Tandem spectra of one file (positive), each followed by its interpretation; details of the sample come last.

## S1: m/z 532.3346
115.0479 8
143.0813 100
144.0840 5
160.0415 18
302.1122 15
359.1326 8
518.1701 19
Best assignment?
Best ion formula, uncertain: C23H50NO12+. This ion alone may not settle the call. Much of the strong signal is not assigned to this ion. It comes off at 301 s.

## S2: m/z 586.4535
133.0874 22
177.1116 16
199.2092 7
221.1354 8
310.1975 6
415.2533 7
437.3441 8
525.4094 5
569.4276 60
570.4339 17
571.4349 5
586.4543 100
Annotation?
Precursor loses NH3 to 569.4276. Main product ions: 569.4276 C29H61O10+, 437.3441 C23H49O7+, 415.2533 C18H39O10+, 177.1116 C8H17O4+, 133.0874 C6H13O3+. Tentatively CCCCCCCCCCCOCCOCCOCCOCCOCCOCCOCCOCCOCCO or a related isomer (C29H60O10, [M+NH4]+). Likely class: Organooxygen compounds. (p = 0.51). It comes off at 495 s.
Ranked candidates for C29H60O10 [M+NH4]+: CCCCCCCCCCCOCCOCCOCCOCCOCCOCCOCCOCCOCCO (43%); CC(C)CCCCCCCCOCCOCCOCCOCCOCCOCCOCCOCCOCCO (in silico) (3%); not listed (54%)

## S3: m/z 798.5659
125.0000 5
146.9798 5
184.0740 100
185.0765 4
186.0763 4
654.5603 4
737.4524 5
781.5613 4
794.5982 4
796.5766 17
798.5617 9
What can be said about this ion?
C44H81NO9P+; most likely C44H80NO9P as [M+H]+. No structure assigned. (p = 0.81). It comes off at 673 s.

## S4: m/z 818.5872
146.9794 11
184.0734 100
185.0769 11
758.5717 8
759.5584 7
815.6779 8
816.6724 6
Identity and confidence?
C44H85NO10P+; most likely C44H84NO10P as [M+H]+. No structure assigned. (p = 0.85). It comes off at 688 s.

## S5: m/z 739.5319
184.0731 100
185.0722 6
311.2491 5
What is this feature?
Probably SM 36:5;O3, C41H75N2O7P, as [M+H]+. (p = 0.78). It comes off at 711 s.

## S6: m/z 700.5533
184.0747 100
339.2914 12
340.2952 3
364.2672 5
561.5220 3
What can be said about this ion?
Formula candidates: C43H74NO6+ (score 0.19, explains 100%). It comes off at 770 s.

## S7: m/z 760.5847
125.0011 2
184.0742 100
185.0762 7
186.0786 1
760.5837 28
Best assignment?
C42H83NO8P+; most likely C42H82NO8P as [M+H]+. No structure assigned. Likely class: Glycerophospholipids. A better scan would help confirm this. (p = 0.90). It comes off at 811 s.

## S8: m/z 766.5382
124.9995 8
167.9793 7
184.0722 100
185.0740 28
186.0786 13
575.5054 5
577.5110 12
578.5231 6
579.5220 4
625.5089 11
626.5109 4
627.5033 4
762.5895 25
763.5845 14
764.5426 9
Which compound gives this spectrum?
Best ion formula, uncertain: C43H77NO8P+. Likely class: Glycerophospholipids. (p = 0.82). It comes off at 955 s.

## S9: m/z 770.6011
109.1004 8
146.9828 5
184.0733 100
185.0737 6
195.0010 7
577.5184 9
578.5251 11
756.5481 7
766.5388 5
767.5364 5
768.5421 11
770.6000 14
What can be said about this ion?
Main product ions: 578.5251 C33H73NO4P+, 577.5184 C37H69O4+, 109.1004 C8H13+. Best ion formula, uncertain: C44H85NO7P+. (p = 0.59). It comes off at 964 s.

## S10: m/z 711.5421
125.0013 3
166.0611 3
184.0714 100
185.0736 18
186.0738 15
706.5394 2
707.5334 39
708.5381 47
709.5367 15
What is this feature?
Probably SM 35:4;O2, C40H75N2O6P, as [M+H]+. It comes off at 993 s.

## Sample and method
Organism: Homo sapiens
MS platform: maXis
Material: lung tissue
Extract: ethyl acetate:methanol:water 2:2:1
Clinical group: cystic fibrosis
Dataset: Cystic Fibrosis Human lung tissue
